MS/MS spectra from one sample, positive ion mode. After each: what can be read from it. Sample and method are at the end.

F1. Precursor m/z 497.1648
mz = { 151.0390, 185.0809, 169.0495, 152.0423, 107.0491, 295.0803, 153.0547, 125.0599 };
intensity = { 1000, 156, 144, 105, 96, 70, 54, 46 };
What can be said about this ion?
Assigned ions: 185.0809 C9H13O4+, 169.0495 C8H9O4+, 151.0390 C8H7O3+, 107.0491 C7H7O+. Tentatively COc1cc(C(=O)OCC2OC(Oc3cc(OC)c(OC)c(OC)c3)C(O)C(O)C2O)ccc1O or a related isomer (C23H28O12, [M+H]+). Class: Tannins. Observed at 2.9 min.
Structure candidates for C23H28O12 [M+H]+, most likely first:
- COc1cc(C(=O)OCC2OC(Oc3cc(OC)c(OC)c(OC)c3)C(O)C(O)C2O)ccc1O (0.42)
- something else (0.58)

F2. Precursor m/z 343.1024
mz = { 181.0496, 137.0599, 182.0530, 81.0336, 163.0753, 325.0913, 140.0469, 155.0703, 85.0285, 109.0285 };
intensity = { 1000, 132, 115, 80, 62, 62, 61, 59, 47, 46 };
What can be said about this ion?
Assigned ions: 325.0913 C15H17O8+, 181.0496 C9H9O4+, 163.0753 C10H11O2+, 155.0703 C8H11O3+, 137.0599 C8H9O2+, 81.0336 C5H5O+. Tentatively COc1cc(C(=O)OCC2OC(O)C(O)C(O)C2O)cc(OC)c1O or a related isomer (C15H20O10, [M+H-H2O]+). Observed at 2.5 min.
Structure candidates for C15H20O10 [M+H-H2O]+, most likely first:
- COc1cc(C(=O)OCC2OC(O)C(O)C(O)C2O)cc(OC)c1O (0.35)
- Benzoic acid + 1O, 2MeO, O-Hex, COc1cc(C(=O)OC2OC(CO)C(O)C(O)C2O)cc(OC)c1O (0.05)
- something else (0.60)

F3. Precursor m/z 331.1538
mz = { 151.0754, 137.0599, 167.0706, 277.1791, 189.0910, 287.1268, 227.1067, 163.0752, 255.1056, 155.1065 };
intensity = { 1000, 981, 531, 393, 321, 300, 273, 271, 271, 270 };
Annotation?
C19H23O5+; most likely C19H22O5 as [M+H]+. No structure assigned. Observed at 2.7 min.

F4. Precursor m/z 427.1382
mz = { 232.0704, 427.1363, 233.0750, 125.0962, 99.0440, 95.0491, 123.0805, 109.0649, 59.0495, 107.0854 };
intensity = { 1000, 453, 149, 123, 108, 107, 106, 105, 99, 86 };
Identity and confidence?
C21H24NaO8+; most likely C21H24O8 as [M+Na]+. No structure assigned. A better scan would help confirm this. Observed at 2.9 min.
Structure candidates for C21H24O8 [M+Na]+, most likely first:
- COC(=O)C=Cc1ccc(OC(CO)C(O)c2ccc(O)c(OC)c2)c(OC)c1 (0.06)
- armaosigenin, COc1cc(C(O)C(CO)Oc2c(OC)cc(C=CC=O)cc2OC)ccc1O (0.04)
- something else (0.90)

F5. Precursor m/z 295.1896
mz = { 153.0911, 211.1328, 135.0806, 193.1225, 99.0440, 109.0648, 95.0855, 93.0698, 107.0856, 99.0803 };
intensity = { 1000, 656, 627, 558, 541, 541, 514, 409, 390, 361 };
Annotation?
Fragment formulas: 211.1328 C12H19O3+, 193.1225 C12H17O2+, 153.0911 C9H13O2+, 135.0806 C9H11O+. C17H27O4+; most likely C17H26O4 as [M+H]+. No structure assigned. Observed at 2.9 min.

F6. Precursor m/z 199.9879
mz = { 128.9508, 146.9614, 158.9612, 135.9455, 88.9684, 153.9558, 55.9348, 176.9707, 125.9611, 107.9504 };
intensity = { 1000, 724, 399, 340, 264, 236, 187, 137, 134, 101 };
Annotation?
Reads as inorganic or metal-containing ion. Observed at 3.0 min.

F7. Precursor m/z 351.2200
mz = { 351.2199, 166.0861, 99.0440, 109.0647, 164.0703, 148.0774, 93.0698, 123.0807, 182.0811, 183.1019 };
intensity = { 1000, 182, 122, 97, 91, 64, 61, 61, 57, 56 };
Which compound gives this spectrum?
The ion is C20H31O5+. A better scan would help confirm this. Observed at 3.1 min.

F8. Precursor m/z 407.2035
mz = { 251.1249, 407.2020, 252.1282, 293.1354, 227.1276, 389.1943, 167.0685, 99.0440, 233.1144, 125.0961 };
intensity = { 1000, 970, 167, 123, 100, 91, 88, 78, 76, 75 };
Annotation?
C20H32NaO7+; most likely C20H32O7 as [M+Na]+. No structure assigned. A better scan would help confirm this. Observed at 3.3 min.

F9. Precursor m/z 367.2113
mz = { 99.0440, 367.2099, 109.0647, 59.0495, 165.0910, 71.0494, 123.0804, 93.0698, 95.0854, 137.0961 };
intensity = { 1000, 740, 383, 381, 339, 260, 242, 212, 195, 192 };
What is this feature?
C20H31O6+; most likely C20H30O6 as [M+H]+. No structure assigned. A better scan would help confirm this. Observed at 3.3 min.

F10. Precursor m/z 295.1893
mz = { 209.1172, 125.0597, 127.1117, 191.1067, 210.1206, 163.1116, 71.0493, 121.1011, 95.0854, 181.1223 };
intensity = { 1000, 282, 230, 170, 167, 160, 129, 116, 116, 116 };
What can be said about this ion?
Fragments: 209.1172 C12H17O3+, 191.1067 C12H15O2+, 163.1116 C11H15O+, 127.1117 C8H15O+, 125.0597 C7H9O2+, 71.0493 C4H7O+. C17H27O4+; most likely C17H26O4 as [M+H]+. No structure assigned. Observed at 3.3 min.

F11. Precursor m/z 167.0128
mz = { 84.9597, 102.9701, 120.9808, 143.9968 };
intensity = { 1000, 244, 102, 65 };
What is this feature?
Reads as inorganic or metal-containing ion. Observed at 3.1 min.

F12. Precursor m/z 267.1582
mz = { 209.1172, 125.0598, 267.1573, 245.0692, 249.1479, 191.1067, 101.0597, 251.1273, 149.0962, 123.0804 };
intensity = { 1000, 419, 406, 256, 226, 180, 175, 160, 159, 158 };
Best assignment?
Fragment formulas: 251.1273 C14H19O4+, 249.1479 C15H21O3+, 209.1172 C12H17O3+, 191.1067 C12H15O2+, 125.0598 C7H9O2+, 101.0597 C5H9O2+. C15H23O4+; most likely C15H22O4 as [M+H]+. No structure assigned. Observed at 2.6 min.

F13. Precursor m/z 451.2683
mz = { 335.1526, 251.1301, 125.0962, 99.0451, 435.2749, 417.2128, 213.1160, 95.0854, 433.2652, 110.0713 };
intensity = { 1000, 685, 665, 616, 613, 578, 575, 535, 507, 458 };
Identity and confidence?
Fragments with one fitting formula: 99.0451 C5H7O2+. Observed at 3.2 min.

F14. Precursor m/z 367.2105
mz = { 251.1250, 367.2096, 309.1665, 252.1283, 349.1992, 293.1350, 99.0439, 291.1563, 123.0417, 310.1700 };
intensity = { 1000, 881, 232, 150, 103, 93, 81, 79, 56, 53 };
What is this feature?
Reads as magnesium adduct ion (MgC16H36O5Cl+). Observed at 2.9 min.

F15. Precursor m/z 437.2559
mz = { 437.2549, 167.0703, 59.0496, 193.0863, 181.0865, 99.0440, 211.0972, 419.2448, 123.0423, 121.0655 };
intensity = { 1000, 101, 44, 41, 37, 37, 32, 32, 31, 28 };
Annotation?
Best ion formula, uncertain: C25H33N4O3+. This ion alone may not settle the call. Observed at 2.9 min.

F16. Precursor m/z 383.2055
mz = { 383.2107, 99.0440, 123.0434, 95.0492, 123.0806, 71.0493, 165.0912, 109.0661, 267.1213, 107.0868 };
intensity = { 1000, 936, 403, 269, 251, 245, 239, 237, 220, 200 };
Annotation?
Fragments with one fitting formula: 109.0661 C7H9O+, 107.0868 C8H11+. Observed at 3.0 min.

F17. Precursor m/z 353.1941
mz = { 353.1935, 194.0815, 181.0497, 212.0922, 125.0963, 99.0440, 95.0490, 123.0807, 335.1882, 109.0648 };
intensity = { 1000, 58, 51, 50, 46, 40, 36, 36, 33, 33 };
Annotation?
Unknown. Observed at 2.5 min.

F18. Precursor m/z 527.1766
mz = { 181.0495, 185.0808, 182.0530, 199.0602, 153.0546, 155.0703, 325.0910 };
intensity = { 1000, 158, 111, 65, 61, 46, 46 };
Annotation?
Fragments: 325.0910 C15H17O8+, 199.0602 C9H11O5+, 185.0808 C9H13O4+, 181.0495 C9H9O4+, 155.0703 C8H11O3+, 153.0546 C8H9O3+. Tentatively COc1cc(C(=O)OCC2OC(Oc3cc(OC)c(OC)c(OC)c3)C(O)C(O)C2O)cc(OC)c1O or a related isomer (C24H30O13, [M+H]+). Observed at 2.8 min.
Structure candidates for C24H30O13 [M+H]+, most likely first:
- COc1cc(C(=O)OCC2OC(Oc3cc(OC)c(OC)c(OC)c3)C(O)C(O)C2O)cc(OC)c1O (0.12)
- COc1cc(OC)c(OC2OC(COC(=O)c3cc(OC)c(O)c(OC)c3)C(O)C(O)C2O)c(OC)c1 (in silico) (0.04)
- something else (0.84)

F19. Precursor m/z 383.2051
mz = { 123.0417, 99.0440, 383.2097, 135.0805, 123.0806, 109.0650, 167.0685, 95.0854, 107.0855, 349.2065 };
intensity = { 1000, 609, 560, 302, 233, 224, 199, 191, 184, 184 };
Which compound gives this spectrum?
Fragments with one fitting formula: 107.0855 C8H11+, 95.0854 C7H11+. Observed at 3.2 min.

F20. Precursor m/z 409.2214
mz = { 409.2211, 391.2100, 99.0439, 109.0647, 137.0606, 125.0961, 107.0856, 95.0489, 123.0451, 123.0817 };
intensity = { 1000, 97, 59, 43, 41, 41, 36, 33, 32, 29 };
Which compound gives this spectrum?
C20H34NaO7+; most likely C20H34O7 as [M+Na]+. No structure assigned. A better scan would help confirm this. Observed at 2.7 min.

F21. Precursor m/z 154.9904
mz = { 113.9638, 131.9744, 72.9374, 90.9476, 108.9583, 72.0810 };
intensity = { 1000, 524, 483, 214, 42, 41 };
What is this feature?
Reads as inorganic or metal-containing ion. Observed at 3.0 min.

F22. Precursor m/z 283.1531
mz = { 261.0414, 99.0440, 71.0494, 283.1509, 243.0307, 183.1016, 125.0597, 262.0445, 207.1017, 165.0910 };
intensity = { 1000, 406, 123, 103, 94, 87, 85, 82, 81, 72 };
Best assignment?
The ion is C15H23O5+. A better scan would help confirm this. Much of the strong signal is not assigned to this ion. Observed at 2.6 min.

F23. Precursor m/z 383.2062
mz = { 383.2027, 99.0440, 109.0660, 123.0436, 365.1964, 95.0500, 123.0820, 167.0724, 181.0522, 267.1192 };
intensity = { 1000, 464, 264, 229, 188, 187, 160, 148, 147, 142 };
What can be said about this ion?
Best ion formula, uncertain: C20H31O7+. A better scan would help confirm this. Observed at 2.7 min.

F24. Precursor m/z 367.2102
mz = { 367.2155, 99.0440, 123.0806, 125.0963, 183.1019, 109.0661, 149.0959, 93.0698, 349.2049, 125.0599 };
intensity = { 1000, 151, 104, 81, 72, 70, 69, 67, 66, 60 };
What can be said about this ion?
Formula candidates: C20H31O6+ 0.41. Fragments with one fitting formula: 109.0661 C7H9O+, 93.0698 C7H9+. Observed at 2.7 min.

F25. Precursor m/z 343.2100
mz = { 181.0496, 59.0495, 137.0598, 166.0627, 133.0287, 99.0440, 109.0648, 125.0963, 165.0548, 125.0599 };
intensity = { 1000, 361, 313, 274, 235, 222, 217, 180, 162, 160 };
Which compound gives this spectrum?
C18H31O6+; most likely C18H30O6 as [M+H]+. No structure assigned. A better scan would help confirm this. Observed at 3.0 min.

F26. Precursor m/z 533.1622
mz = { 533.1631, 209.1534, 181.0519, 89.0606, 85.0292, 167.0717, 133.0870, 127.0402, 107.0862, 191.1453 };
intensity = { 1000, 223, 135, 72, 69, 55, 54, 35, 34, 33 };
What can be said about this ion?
Fragments with one fitting formula: 107.0862 C8H11+, 89.0606 C4H9O2+, 85.0292 C4H5O2+. Commonly read as 89.0606 (polyethylene glycol unit), though other structures fit. Observed at 2.5 min.

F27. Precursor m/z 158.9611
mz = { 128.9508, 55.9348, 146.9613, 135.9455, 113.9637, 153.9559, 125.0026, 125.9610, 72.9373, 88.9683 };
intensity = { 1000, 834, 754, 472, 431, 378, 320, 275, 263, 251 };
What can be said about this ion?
Reads as inorganic or metal-containing ion. Observed at 2.9 min.

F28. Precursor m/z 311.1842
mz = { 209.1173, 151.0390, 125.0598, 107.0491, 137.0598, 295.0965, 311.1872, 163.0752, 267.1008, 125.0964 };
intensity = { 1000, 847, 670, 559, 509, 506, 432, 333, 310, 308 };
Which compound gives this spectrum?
Best ion formula, uncertain: C17H27O5+. This ion alone may not settle the call. Observed at 2.8 min.

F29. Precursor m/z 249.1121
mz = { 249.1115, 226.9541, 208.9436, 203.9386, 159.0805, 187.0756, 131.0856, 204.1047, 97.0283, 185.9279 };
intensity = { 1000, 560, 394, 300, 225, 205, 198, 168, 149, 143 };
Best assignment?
Peaks explained: 187.0756 C12H11O2+, 159.0805 C11H11O+, 131.0856 C10H11+, 97.0283 C5H5O2+. Best ion formula, uncertain: C14H17O4+. Observed at 2.8 min.

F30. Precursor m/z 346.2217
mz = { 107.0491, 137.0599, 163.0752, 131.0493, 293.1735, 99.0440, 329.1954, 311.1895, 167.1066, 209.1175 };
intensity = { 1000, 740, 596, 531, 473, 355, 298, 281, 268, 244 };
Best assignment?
Fragment formulas: 163.0752 C10H11O2+, 137.0599 C8H9O2+, 131.0493 C9H7O+, 107.0491 C7H7O+. C17H32NO6+; most likely C17H28O6 as [M+NH4]+. No structure assigned. Observed at 2.8 min.

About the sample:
Organism or sample type: Homo sapiens
Mass spectrometer: Q Exactive
Preparation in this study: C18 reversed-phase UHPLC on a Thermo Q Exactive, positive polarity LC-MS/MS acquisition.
Method: C18 RP-UHPLC, positive mode, Q Exactive
Material: feces
Title: ONR HumanStudy
